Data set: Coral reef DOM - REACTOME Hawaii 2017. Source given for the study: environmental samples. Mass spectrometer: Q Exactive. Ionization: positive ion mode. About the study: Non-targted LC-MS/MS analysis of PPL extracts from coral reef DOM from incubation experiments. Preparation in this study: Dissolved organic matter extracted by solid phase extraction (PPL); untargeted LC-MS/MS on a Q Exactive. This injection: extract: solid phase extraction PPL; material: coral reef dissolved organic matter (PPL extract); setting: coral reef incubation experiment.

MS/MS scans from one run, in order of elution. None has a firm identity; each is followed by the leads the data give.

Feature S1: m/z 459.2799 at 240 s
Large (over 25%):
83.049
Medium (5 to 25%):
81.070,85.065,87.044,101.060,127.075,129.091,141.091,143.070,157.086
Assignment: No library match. Formula: undetermined. By mass alone: 157.086 C8H13O3+, 143.070 C7H11O3+, 141.091 C8H13O2+, 129.091 C7H13O2+, 127.075 C7H11O2+, 101.060 C5H9O2+, 87.044 C4H7O2+, 85.065 C5H9O+, 83.049 C5H7O+, 81.070 C6H9+.

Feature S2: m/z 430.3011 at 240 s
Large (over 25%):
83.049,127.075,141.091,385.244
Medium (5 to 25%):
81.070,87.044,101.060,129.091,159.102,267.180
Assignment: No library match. Formula: undetermined. By mass alone: 159.102 C8H15O3+, 141.091 C8H13O2+, 129.091 C7H13O2+, 127.075 C7H11O2+, 101.060 C5H9O2+, 87.044 C4H7O2+, 83.049 C5H7O+, 81.070 C6H9+.

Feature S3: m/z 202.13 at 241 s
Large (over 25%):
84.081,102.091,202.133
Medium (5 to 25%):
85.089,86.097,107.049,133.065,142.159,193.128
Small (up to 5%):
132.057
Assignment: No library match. Formula: undetermined. By mass alone: 86.097 C5H12N+, 84.081 C5H10N+. Often a marker: 84.081 (lysine or pipecolate immonium); isomers are possible.

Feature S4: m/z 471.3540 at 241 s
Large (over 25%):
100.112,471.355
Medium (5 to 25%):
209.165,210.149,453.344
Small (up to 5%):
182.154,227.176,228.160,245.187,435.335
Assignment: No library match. Formula: undetermined. By mass alone: 100.112 C6H14N+.

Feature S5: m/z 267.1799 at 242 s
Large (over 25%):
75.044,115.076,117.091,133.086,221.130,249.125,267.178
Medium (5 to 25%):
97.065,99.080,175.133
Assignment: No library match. Formula: undetermined. By mass alone: 133.086 C6H13O3+, 117.091 C6H13O2+, 75.044 C3H7O2+. Often a marker: 133.086 (polyethylene glycol unit); isomers are possible.

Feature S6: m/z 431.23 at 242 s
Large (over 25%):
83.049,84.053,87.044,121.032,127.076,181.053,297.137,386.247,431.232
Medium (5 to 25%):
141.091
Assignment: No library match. Formula: undetermined. By mass alone: 141.091 C8H13O2+, 127.076 C7H11O2+, 87.044 C4H7O2+, 83.049 C5H7O+.

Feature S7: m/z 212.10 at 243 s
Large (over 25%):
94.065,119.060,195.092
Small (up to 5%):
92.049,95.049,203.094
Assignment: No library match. Formula: undetermined.

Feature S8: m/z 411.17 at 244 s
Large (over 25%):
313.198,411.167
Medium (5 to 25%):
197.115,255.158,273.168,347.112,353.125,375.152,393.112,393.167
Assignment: Likely metal adduct ion. This scan alone may not settle the call.

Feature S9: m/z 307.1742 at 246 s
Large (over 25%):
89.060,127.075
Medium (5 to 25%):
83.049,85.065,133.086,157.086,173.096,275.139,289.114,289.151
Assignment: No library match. Formula: undetermined. By mass alone: 157.086 C8H13O3+, 133.086 C6H13O3+, 127.075 C7H11O2+, 89.060 C4H9O2+, 85.065 C5H9O+, 83.049 C5H7O+. Often a marker: 89.060 (polyethylene glycol unit); isomers are possible.

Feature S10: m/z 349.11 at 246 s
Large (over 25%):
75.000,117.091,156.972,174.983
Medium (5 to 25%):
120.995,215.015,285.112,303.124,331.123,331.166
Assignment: Reads as calcium adduct ion (CaC14H26O5Cl+).

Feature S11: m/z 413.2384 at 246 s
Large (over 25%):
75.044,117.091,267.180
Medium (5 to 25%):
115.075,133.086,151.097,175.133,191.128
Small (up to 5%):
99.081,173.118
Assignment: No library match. Formula: undetermined. By mass alone: 151.097 C6H15O4+, 133.086 C6H13O3+, 117.091 C6H13O2+, 115.075 C6H11O2+, 75.044 C3H7O2+. Often a marker: 133.086 (polyethylene glycol unit); isomers are possible.

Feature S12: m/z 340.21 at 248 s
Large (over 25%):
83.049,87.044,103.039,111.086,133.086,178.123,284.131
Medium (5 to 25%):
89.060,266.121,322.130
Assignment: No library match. Formula: undetermined. By mass alone: 133.086 C6H13O3+, 103.039 C4H7O3+, 89.060 C4H9O2+, 87.044 C4H7O2+, 83.049 C5H7O+. Often a marker: 133.086 (polyethylene glycol unit), 89.060 (polyethylene glycol unit); isomers are possible.

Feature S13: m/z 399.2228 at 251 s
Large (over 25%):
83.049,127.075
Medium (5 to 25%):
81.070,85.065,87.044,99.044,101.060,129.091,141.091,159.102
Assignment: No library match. Formula: undetermined. By mass alone: 159.102 C8H15O3+, 141.091 C8H13O2+, 129.091 C7H13O2+, 127.075 C7H11O2+, 101.060 C5H9O2+, 99.044 C5H7O2+, 87.044 C4H7O2+, 85.065 C5H9O+, 83.049 C5H7O+, 81.070 C6H9+.

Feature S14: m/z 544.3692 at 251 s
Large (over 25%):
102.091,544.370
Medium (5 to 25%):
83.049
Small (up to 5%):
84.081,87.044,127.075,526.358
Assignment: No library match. Formula: undetermined. By mass alone: 102.091 C5H12NO+, 84.081 C5H10N+, 83.049 C5H7O+.

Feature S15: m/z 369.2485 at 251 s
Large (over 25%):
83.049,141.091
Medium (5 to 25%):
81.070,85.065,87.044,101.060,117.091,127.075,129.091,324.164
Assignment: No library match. Formula: undetermined. By mass alone: 141.091 C8H13O2+, 129.091 C7H13O2+, 127.075 C7H11O2+, 117.091 C6H13O2+, 101.060 C5H9O2+, 87.044 C4H7O2+, 85.065 C5H9O+, 83.049 C5H7O+, 81.070 C6H9+.
